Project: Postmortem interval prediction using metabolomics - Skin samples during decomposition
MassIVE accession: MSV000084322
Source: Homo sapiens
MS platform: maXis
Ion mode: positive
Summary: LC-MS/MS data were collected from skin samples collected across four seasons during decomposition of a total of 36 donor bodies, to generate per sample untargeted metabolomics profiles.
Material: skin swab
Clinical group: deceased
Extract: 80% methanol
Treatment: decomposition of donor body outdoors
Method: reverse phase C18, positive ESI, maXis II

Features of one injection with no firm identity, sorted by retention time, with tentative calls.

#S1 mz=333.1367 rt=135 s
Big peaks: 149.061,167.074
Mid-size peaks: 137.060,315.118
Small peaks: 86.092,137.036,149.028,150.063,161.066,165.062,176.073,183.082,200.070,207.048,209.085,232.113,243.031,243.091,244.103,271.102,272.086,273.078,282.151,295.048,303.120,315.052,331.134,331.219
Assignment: The ion at 167.074 would be the monomer if this is a proton-bound dimer. Tentative formulas, best first: C16H21N4O2S+ 0.33. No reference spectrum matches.

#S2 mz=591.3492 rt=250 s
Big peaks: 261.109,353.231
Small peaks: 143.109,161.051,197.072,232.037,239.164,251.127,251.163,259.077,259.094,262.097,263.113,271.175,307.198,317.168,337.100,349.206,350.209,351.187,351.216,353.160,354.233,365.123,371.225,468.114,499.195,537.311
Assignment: Tentative formulas, best first: C28H51N2O11+ 0.12. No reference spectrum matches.

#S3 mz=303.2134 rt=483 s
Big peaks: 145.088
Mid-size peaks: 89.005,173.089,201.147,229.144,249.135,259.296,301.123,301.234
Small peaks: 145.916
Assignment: Tentative formulas, best first: C16H31O5+ 0.14. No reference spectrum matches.
